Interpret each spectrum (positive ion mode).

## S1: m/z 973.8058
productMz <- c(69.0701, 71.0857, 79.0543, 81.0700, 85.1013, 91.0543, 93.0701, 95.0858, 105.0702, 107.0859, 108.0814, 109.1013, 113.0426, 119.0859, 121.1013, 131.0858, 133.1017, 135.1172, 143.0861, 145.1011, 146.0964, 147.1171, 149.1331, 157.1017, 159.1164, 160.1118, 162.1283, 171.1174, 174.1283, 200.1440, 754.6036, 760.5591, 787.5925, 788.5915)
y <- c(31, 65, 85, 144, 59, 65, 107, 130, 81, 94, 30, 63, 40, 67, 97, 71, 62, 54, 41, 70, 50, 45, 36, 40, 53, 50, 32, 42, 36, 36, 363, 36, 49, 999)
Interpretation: Fragments with one fitting formula: 160.1118 C11H14N+, 159.1164 C12H15+, 146.0964 C10H12N+, 145.1011 C11H13+, 135.1172 C10H15+, 133.1017 C10H13+, 131.0858 C10H11+, 119.0859 C9H11+, 109.1013 C8H13+, 107.0859 C8H11+, 105.0702 C8H9+, 95.0858 C7H11+, 93.0701 C7H9+, 91.0543 C7H7+, 85.1013 C6H13+, 81.0700 C6H9+, 79.0543 C6H7+, 71.0857 C5H11+. Formula: undetermined. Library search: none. It comes off at 636 s.

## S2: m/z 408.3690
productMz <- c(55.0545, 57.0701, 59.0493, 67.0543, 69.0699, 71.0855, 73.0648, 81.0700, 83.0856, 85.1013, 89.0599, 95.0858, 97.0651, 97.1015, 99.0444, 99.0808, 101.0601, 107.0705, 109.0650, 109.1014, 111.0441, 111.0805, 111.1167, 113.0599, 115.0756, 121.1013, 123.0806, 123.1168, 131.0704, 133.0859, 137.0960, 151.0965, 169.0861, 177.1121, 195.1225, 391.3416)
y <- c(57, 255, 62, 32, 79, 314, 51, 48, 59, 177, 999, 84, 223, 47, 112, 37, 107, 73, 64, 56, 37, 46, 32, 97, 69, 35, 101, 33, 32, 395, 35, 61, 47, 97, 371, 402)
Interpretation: Tentatively 2-[2-[2-(2-tetradecoxyethoxy)ethoxy]ethoxy]ethanol, CCCCCCCCCCCCCCOCCOCCOCCOCCO or a related isomer (C22H46O5, [M+NH4]+). Class: Organooxygen compounds. It comes off at 657 s.
Peak assignments: 391.3416 = C22H47O5+ loss of NH3; 195.1225 = C8H19O5+; 151.0965 = C6H15O4+; 115.0756 = C6H11O2+; 113.0599 = C6H9O2+; 111.0805 = C7H11O+; 109.1014 = C8H13+; 109.0650 = C7H9O+; 107.0705 = C4H11O3+; 101.0601 = C5H9O2+; 99.0444 = C5H7O2+; 97.1015 = C7H13+; 97.0651 = C6H9O+; 95.0858 = C7H11+; 85.1013 = C6H13+; 83.0856 = C6H11+; 81.0700 = C6H9+; 73.0648 = C4H9O+; 71.0855 = C5H11+; 69.0699 = C5H9+; 59.0493 = C3H7O+; 57.0701 = C4H9+; 55.0545 = C4H7+
Candidates for C22H46O5 [M+NH4]+, with the chance of each: 2-[2-[2-(2-tetradecoxyethoxy)ethoxy]ethoxy]ethanol, CCCCCCCCCCCCCCOCCOCCOCCOCCO (0.62); something else (0.38)

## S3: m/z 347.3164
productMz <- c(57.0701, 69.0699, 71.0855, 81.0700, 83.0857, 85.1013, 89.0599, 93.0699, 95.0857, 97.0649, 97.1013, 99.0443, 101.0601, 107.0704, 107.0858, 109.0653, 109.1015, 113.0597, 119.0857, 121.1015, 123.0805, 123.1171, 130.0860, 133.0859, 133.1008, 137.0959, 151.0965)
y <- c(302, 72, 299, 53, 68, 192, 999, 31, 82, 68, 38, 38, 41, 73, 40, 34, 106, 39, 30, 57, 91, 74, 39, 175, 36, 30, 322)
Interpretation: Tentatively 2-[2-(2-tetradecoxyethoxy)ethoxy]ethanol, CCCCCCCCCCCCCCOCCOCCOCCO or a related isomer (C20H42O4, [M+H]+). Class: Organooxygen compounds. It comes off at 657 s.
Peak assignments: 151.0965 = C6H15O4+ loss of C14H28; 123.1171 = C9H15+; 109.1015 = C8H13+; 107.0704 = C4H11O3+; 101.0601 = C5H9O2+; 97.0649 = C6H9O+; 95.0857 = C7H11+; 85.1013 = C6H13+; 83.0857 = C6H11+; 81.0700 = C6H9+; 71.0855 = C5H11+; 69.0699 = C5H9+; 57.0701 = C4H9+
Candidates for C20H42O4 [M+H]+, with the chance of each: 2-[2-(2-tetradecoxyethoxy)ethoxy]ethanol, CCCCCCCCCCCCCCOCCOCCOCCO (0.52); something else (0.48)

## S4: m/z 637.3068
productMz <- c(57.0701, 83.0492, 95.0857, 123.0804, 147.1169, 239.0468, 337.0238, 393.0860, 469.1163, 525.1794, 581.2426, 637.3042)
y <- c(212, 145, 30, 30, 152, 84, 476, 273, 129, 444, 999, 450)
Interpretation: [M+H]+ of C33H50O8P2; best candidate, uncertain: CC(C)(C)c1ccc(OP2(=O)OCC3(CO2)COP(=O)(Oc2ccc(C(C)(C)C)cc2C(C)(C)C)OC3)c(C(C)(C)C)c1. Class: Organic phosphoric acids and derivatives. It comes off at 638 s.
Peak assignments: 637.3042 = C33H51O8P2+ (precursor); 581.2426 = C29H43O8P2+ loss of C4H8; 525.1794 = C25H35O8P2+ loss of C8H16; 469.1163 = C21H27O8P2+ loss of C12H24; 393.0860 = C15H23O8P2+; 337.0238 = C11H15O8P2+; 239.0468 = C11H12O4P+; 147.1169 = C11H15+; 83.0492 = C5H7O+; 57.0701 = C4H9+
Candidates for C33H50O8P2 [M+H]+, with the chance of each: CC(C)(C)c1ccc(OP2(=O)OCC3(CO2)COP(=O)(Oc2ccc(C(C)(C)C)cc2C(C)(C)C)OC3)c(C(C)(C)C)c1 (0.64); something else (0.36)

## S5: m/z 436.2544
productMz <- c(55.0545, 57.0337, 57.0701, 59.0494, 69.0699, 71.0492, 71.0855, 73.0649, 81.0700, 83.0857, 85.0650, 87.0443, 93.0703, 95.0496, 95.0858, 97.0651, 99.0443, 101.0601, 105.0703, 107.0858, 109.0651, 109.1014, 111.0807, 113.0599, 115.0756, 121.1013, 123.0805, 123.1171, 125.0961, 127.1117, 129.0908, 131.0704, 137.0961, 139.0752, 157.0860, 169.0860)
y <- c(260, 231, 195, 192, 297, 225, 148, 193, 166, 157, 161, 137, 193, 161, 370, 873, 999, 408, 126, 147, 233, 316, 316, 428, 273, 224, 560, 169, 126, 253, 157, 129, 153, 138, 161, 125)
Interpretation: Likely formula C20H34O9 ([M+NH4]+, ion C20H38NO9+). It comes off at 653 s.
Peak assignments: 169.0860 = C9H13O3+; 157.0860 = C8H13O3+; 139.0752 = C8H11O2+; 137.0961 = C9H13O+; 131.0704 = C6H11O3+; 129.0908 = C7H13O2+; 127.1117 = C8H15O+; 125.0961 = C8H13O+; 123.1171 = C9H15+; 115.0756 = C6H11O2+; 113.0599 = C6H9O2+; 111.0807 = C7H11O+; 109.1014 = C8H13+; 109.0651 = C7H9O+; 107.0858 = C8H11+; 105.0703 = C8H9+; 101.0601 = C5H9O2+; 99.0443 = C5H7O2+; 97.0651 = C6H9O+; 95.0858 = C7H11+; 95.0496 = C6H7O+; 93.0703 = C7H9+; 87.0443 = C4H7O2+; 85.0650 = C5H9O+; 83.0857 = C6H11+; 81.0700 = C6H9+; 73.0649 = C4H9O+; 71.0855 = C5H11+; 71.0492 = C4H7O+; 69.0699 = C5H9+; 59.0494 = C3H7O+; 57.0701 = C4H9+; 57.0337 = C3H5O+; 55.0545 = C4H7+

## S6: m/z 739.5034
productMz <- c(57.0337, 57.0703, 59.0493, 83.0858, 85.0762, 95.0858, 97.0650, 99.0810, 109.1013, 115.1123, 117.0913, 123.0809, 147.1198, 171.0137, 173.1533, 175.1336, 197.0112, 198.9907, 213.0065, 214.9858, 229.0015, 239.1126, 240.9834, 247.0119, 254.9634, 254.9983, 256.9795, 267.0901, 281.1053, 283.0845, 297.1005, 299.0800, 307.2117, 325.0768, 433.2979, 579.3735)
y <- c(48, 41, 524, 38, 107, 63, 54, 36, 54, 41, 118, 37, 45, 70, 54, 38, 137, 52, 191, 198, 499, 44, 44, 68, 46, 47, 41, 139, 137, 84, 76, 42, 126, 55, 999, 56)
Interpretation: Fragments with one fitting formula: 173.1533 C10H21O2+, 117.0913 C6H13O2+, 109.1013 C8H13+, 97.0650 C6H9O+, 95.0858 C7H11+, 85.0762 C4H9N2+, 59.0493 C3H7O+. Tentative formulas, best first: C40H72N2O8P+ 0.41. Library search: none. It comes off at 659 s.

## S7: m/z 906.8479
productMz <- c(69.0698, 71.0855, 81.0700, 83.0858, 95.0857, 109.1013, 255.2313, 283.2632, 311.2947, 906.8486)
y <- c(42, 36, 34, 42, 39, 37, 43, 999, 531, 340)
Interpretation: Best ion formula, uncertain: C57H112NO6+. It comes off at 659 s.
Peak assignments: 906.8486 = C57H112NO6+ (precursor); 311.2947 = C20H39O2+; 283.2632 = C18H35O2+; 255.2313 = C16H31O2+; 83.0858 = C6H11+; 69.0698 = C5H9+

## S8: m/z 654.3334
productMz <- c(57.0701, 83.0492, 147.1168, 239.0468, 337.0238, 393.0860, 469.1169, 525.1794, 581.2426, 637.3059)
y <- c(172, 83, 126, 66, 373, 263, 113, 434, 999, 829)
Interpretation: [M+NH4]+ of C33H50O8P2; best candidate, uncertain: CC(C)(C)c1ccc(OP2(=O)OCC3(CO2)COP(=O)(Oc2ccc(C(C)(C)C)cc2C(C)(C)C)OC3)c(C(C)(C)C)c1. Class: Organic phosphoric acids and derivatives. It comes off at 636 s.
Peak assignments: 637.3059 = C33H51O8P2+ loss of NH3; 581.2426 = C29H43O8P2+ loss of C4H11N; 525.1794 = C25H35O8P2+ loss of C8H19N; 469.1169 = C21H27O8P2+ loss of C12H27N; 393.0860 = C15H23O8P2+; 337.0238 = C11H15O8P2+; 239.0468 = C11H12O4P+; 147.1168 = C11H15+; 83.0492 = C5H7O+; 57.0701 = C4H9+
Candidates for C33H50O8P2 [M+NH4]+, with the chance of each: CC(C)(C)c1ccc(OP2(=O)OCC3(CO2)COP(=O)(Oc2ccc(C(C)(C)C)cc2C(C)(C)C)OC3)c(C(C)(C)C)c1 (0.66); something else (0.34)

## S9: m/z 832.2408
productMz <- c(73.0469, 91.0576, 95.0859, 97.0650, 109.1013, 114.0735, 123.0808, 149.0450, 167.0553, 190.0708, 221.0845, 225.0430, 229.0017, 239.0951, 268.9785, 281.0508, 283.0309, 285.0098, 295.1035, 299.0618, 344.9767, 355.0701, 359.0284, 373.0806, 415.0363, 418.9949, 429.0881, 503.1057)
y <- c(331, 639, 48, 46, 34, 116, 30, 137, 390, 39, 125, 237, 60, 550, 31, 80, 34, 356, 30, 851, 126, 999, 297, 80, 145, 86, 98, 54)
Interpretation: Likely siloxane background ion. It comes off at 658 s.

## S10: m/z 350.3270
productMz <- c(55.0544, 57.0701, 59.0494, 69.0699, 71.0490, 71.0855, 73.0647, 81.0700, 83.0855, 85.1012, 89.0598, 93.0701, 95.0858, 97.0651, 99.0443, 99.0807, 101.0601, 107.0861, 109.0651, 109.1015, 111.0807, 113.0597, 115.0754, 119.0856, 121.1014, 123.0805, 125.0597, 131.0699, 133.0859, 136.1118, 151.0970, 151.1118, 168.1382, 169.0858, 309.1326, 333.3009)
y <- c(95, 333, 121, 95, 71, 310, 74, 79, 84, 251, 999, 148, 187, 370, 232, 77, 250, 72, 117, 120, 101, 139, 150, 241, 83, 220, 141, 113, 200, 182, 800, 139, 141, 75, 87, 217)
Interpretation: Likely formula C19H40O4 ([M+NH4]+, ion C19H44NO4+). Class: Organooxygen compounds. This scan alone may not settle the call. It comes off at 639 s.
Peak assignments: 333.3009 = C19H41O4+ loss of NH3; 168.1382 = C10H18NO+ loss of C9H26O3; 151.1118 = C10H15O+ loss of C9H29NO3; 151.0970 = C6H15O4+ loss of C13H29N; 131.0699 = C6H11O3+; 119.0856 = C9H11+; 115.0754 = C6H11O2+; 113.0597 = C6H9O2+; 111.0807 = C7H11O+; 109.1015 = C8H13+; 109.0651 = C7H9O+; 107.0861 = C8H11+; 101.0601 = C5H9O2+; 99.0807 = C6H11O+; 99.0443 = C5H7O2+; 97.0651 = C6H9O+; 95.0858 = C7H11+; 93.0701 = C7H9+; 85.1012 = C6H13+; 83.0855 = C6H11+; 81.0700 = C6H9+; 73.0647 = C4H9O+; 71.0855 = C5H11+; 71.0490 = C4H7O+; 69.0699 = C5H9+; 59.0494 = C3H7O+; 57.0701 = C4H9+; 55.0544 = C4H7+
Candidates for C19H40O4 [M+NH4]+, with the chance of each: 2-[2-(2-tridecoxyethoxy)ethoxy]ethanol, CCCCCCCCCCCCCOCCOCCOCCO (0.46); 2-[2-[2-(11-methyldodecoxy)ethoxy]ethoxy]ethanol, CC(C)CCCCCCCCCCOCCOCCOCCO (0.06); something else (0.48)

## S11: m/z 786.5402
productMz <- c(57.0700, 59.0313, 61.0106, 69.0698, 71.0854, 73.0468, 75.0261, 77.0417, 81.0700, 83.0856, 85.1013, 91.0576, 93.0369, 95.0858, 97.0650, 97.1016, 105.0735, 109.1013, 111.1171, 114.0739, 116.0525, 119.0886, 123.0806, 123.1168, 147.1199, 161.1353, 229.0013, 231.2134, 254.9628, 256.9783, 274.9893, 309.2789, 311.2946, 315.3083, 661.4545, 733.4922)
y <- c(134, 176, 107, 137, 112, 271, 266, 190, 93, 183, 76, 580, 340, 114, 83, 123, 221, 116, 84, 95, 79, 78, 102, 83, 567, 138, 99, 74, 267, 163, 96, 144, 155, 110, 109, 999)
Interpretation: Fragments with one fitting formula: 123.1168 C9H15+, 111.1171 C8H15+, 109.1013 C8H13+, 97.1016 C7H13+, 97.0650 C6H9O+, 95.0858 C7H11+, 85.1013 C6H13+, 83.0856 C6H11+, 81.0700 C6H9+, 71.0854 C5H11+, 69.0698 C5H9+, 57.0700 C4H9+. Formula: undetermined. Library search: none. It comes off at 657 s.

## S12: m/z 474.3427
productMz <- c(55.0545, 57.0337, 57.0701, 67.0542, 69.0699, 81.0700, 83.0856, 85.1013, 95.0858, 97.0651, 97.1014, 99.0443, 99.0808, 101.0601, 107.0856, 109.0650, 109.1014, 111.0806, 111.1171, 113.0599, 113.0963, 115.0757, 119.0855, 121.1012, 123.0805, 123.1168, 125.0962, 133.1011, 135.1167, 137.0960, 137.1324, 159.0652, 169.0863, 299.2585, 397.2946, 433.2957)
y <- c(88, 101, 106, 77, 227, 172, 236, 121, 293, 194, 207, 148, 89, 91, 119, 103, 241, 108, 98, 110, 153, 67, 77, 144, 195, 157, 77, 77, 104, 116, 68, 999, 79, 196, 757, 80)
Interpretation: Tentative formulas, best first: C25H48NO7+ 0.80. If C25H48NO7+: peaks explained: 397.2946 C23H41O5+, 299.2585 C18H35O3+, 169.0863 C9H13O3+, 159.0652 C7H11O4+, 137.1324 C10H17+, 137.0960 C9H13O+, 135.1167 C10H15+, 133.1011 C10H13+, 125.0962 C8H13O+, 123.1168 C9H15+, 119.0855 C9H11+, 115.0757 C6H11O2+, 113.0963 C7H13O+, 113.0599 C6H9O2+, 111.1171 C8H15+, 111.0806 C7H11O+, 109.1014 C8H13+, 109.0650 C7H9O+, 107.0856 C8H11+, 101.0601 C5H9O2+, 99.0808 C6H11O+, 99.0443 C5H7O2+, 97.1014 C7H13+, 97.0651 C6H9O+, 95.0858 C7H11+, 85.1013 C6H13+, 83.0856 C6H11+, 81.0700 C6H9+, 69.0699 C5H9+, 67.0542 C5H7+, 57.0701 C4H9+, 57.0337 C3H5O+, 55.0545 C4H7+. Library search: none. It comes off at 638 s.

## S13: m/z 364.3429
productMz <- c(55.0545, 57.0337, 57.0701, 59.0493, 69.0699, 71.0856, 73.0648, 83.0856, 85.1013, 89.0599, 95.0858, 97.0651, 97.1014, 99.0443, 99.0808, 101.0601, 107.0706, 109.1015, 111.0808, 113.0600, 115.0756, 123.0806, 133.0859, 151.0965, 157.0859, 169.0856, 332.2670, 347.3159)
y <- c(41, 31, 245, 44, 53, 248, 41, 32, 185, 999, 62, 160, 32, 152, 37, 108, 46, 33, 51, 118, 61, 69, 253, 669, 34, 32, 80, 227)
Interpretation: Tentatively 2-[2-(2-tetradecoxyethoxy)ethoxy]ethanol, CCCCCCCCCCCCCCOCCOCCOCCO or a related isomer (C20H42O4, [M+NH4]+). Class: Organooxygen compounds. It comes off at 657 s.
Peak assignments: 347.3159 = C20H43O4+ loss of NH3; 151.0965 = C6H15O4+; 115.0756 = C6H11O2+; 113.0600 = C6H9O2+; 111.0808 = C7H11O+; 107.0706 = C4H11O3+; 101.0601 = C5H9O2+; 99.0443 = C5H7O2+; 97.0651 = C6H9O+; 95.0858 = C7H11+; 85.1013 = C6H13+; 73.0648 = C4H9O+; 71.0856 = C5H11+; 69.0699 = C5H9+; 59.0493 = C3H7O+; 57.0701 = C4H9+; 55.0545 = C4H7+
Candidates for C20H42O4 [M+NH4]+, with the chance of each: 2-[2-(2-tetradecoxyethoxy)ethoxy]ethanol, CCCCCCCCCCCCCCOCCOCCOCCO (0.55); something else (0.45)

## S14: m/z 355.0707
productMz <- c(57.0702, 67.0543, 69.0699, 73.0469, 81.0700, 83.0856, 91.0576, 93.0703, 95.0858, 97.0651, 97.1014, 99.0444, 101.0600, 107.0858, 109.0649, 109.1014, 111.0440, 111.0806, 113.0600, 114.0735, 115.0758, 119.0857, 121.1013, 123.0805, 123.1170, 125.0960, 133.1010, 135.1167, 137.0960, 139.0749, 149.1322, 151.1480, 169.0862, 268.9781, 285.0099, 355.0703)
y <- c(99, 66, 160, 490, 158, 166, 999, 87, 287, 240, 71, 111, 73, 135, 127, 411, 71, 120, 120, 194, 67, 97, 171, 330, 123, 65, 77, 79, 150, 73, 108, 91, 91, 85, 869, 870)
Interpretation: Likely siloxane background ion. This scan alone may not settle the call. It comes off at 652 s.

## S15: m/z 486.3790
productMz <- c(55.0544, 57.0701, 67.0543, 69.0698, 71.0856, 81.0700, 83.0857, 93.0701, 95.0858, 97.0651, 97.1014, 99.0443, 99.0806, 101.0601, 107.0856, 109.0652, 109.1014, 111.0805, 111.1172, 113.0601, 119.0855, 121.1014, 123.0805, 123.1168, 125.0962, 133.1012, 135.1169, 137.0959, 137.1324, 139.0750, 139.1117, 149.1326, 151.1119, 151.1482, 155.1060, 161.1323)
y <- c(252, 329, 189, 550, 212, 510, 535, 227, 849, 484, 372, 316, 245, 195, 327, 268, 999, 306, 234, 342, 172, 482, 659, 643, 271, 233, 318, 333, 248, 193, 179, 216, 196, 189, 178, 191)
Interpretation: Likely formula C27H48O6 ([M+NH4]+, ion C27H52NO6+). It comes off at 641 s.
Peak assignments: 161.1323 = C12H17+; 155.1060 = C9H15O2+; 151.1482 = C11H19+; 151.1119 = C10H15O+; 149.1326 = C11H17+; 139.1117 = C9H15O+; 139.0750 = C8H11O2+; 137.1324 = C10H17+; 137.0959 = C9H13O+; 135.1169 = C10H15+; 133.1012 = C10H13+; 125.0962 = C8H13O+; 123.1168 = C9H15+; 119.0855 = C9H11+; 113.0601 = C6H9O2+; 111.1172 = C8H15+; 111.0805 = C7H11O+; 109.1014 = C8H13+; 109.0652 = C7H9O+; 107.0856 = C8H11+; 101.0601 = C5H9O2+; 99.0806 = C6H11O+; 99.0443 = C5H7O2+; 97.1014 = C7H13+; 97.0651 = C6H9O+; 95.0858 = C7H11+; 93.0701 = C7H9+; 83.0857 = C6H11+; 81.0700 = C6H9+; 71.0856 = C5H11+; 69.0698 = C5H9+; 67.0543 = C5H7+; 57.0701 = C4H9+; 55.0544 = C4H7+

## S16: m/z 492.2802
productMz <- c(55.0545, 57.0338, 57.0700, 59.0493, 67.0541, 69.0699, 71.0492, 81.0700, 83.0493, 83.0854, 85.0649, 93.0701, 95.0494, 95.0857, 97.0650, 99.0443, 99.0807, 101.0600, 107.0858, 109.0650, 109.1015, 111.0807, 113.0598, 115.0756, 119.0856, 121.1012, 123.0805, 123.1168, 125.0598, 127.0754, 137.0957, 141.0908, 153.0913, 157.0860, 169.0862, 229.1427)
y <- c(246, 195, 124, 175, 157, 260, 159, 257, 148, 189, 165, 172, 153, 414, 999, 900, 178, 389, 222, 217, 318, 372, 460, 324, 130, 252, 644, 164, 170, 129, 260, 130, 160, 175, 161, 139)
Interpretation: Fragments with one fitting formula: 169.0862 C9H13O3+, 157.0860 C8H13O3+, 153.0913 C9H13O2+, 141.0908 C8H13O2+, 137.0957 C9H13O+, 127.0754 C7H11O2+, 125.0598 C7H9O2+, 123.1168 C9H15+, 119.0856 C9H11+, 115.0756 C6H11O2+, 113.0598 C6H9O2+, 111.0807 C7H11O+, 109.1015 C8H13+, 109.0650 C7H9O+, 107.0858 C8H11+, 101.0600 C5H9O2+, 99.0807 C6H11O+, 99.0443 C5H7O2+, 97.0650 C6H9O+, 95.0857 C7H11+, 95.0494 C6H7O+, 93.0701 C7H9+, 85.0649 C5H9O+, 83.0854 C6H11+, 83.0493 C5H7O+, 81.0700 C6H9+, 71.0492 C4H7O+, 69.0699 C5H9+, 67.0541 C5H7+, 59.0493 C3H7O+, 57.0700 C4H9+, 57.0338 C3H5O+, 55.0545 C4H7+. Tentative formulas, best first: C23H42NO10+ 0.46; C27H42NO5S+ 0.12. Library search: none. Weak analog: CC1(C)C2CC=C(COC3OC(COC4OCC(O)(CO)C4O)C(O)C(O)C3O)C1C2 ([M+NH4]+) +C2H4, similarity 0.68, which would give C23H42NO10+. It comes off at 660 s.

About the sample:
Source given for the study: environmental samples
MS platform: Q Exactive
Extract: solid phase extraction (PPL)
Method: positive mode, MS2 DDA, Q Exactive
Material: surface seawater dissolved organic matter
Setting: pier surface seawater
Title: DOM Inter-Lab LC-MS/MS study - SIO DOM sample
Accession: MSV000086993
